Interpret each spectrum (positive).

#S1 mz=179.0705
m/z 179.0706:58 <precursor>; 161.0600:63 <C10H9O2+ (H2O lost)>; 147.0443:100 <C9H7O2+ (CH4O lost)>; 146.0365:5; 137.0600:3; 133.0650:21 <C9H9O+ (CH2O2 lost)>; 123.0442:3; 119.0493:30 <C8H7O+ (C2H4O2 lost)>; 105.0701:17 <C8H9+ (C2H2O3 lost)>; 95.0493:3; 91.0543:11 <C7H7+ (C3H4O3 lost)>; 89.0252:25; 89.0204:4; 88.0217:35.
-> [M+H]+ of C10H10O3; probably Coniferyl aldehyde, COc1cc(C=CC=O)ccc1O or a near isomer. Likely class: Phenols. (p = 0.76). Observed at 5.3 min.
Chance of each structure for C10H10O3 [M+H]+: Coniferyl aldehyde, COc1cc(C=CC=O)ccc1O, p=48% | 3-(3-hydroxy-4-methoxyphenyl)prop-2-enal, COc1ccc(C=CC=O)cc1O, p=7% | 3-(2-hydroxy-3-methoxyphenyl)prop-2-enal, COc1cccc(C=CC=O)c1O, p=4% | something else, p=41%

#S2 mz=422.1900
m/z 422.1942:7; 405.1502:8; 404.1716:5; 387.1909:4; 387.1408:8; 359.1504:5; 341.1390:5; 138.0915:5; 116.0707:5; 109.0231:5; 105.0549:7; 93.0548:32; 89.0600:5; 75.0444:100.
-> Formula candidates: C18H29N3NaO7+ 0.09. Low-mass fragments fit 105.0549 C4H9O3+, 93.0548 C3H9O3+, 89.0600 C4H9O2+, 75.0444 C3H7O2+. Observed at 5.6 min.

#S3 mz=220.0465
m/z 220.0461:25 <precursor>; 206.0815:6; 161.0968:2; 160.0760:2; 130.0324:100 <C5H8NOS+ (C3H6OS lost)>; 86.0061:8 <C3H4NS+>.
-> Ion formula probably C8H14NO2S2+. (p = 0.65). Observed at 5.6 min.

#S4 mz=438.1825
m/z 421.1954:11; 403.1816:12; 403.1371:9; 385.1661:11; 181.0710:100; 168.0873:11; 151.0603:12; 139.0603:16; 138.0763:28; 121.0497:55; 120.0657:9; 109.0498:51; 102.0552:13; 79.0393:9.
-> Low-mass fragments fit 151.0603 C5H11O5+, 121.0497 C4H9O4+, 120.0657 C4H10NO3+, 109.0498 C3H9O4+, 102.0552 C4H8NO2+, 79.0393 C2H7O3+. Observed at 5.8 min.

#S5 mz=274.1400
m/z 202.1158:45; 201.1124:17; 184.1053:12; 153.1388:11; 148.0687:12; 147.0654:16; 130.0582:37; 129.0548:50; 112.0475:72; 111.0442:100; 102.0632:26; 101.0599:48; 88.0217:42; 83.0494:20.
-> Low-mass fragments fit 147.0654 C6H11O4+, 129.0548 C6H9O3+, 111.0442 C6H7O2+, 101.0599 C5H9O2+, 83.0494 C5H7O+. Observed at 6.0 min.

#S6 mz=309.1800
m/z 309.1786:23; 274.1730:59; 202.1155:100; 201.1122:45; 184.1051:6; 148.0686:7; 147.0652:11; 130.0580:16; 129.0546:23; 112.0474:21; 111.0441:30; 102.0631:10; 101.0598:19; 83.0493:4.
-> Low-mass fragments fit 147.0652 C6H11O4+, 129.0546 C6H9O3+, 111.0441 C6H7O2+, 101.0598 C5H9O2+. Observed at 6.0 min.

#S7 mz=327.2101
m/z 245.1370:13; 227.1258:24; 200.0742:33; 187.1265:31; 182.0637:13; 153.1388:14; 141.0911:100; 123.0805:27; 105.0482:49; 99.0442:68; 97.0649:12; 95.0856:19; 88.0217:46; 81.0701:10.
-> Formula candidates: C17H31N2O2S+ 0.71. Top candidate: [M+H]+ of C17H30N2O2S. Assuming C17H31N2O2S+: assigned ions: 245.1370 C16H21S+, 200.0742 C9H14NO2S+, 187.1265 C9H19N2S+, 182.0637 C9H12NOS+, 153.1388 C9H17N2+, 141.0911 C8H13O2+, 123.0805 C8H11O+, 105.0482 C3H9N2S+, 99.0442 C5H7O2+, 97.0649 C6H9O+, 95.0856 C7H11+, 88.0217 C3H6NS+, 81.0701 C6H9+. Observed at 6.0 min.

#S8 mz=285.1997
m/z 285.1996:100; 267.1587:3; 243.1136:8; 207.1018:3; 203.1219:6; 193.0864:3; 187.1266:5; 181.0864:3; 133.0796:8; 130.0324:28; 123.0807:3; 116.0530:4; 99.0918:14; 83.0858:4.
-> Low-mass fragments fit 123.0807 C8H11O+, 99.0918 C5H11N2+, 83.0858 C6H11+. Observed at 6.1 min.

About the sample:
Source given for the study: environmental samples
Acquired on: Q Exactive
Study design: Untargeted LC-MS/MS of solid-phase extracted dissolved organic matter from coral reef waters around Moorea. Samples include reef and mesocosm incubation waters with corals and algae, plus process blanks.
Setting: coral reef, Moorea
Material: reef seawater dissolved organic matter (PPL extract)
Extract: solid-phase extraction (PPL)
Title: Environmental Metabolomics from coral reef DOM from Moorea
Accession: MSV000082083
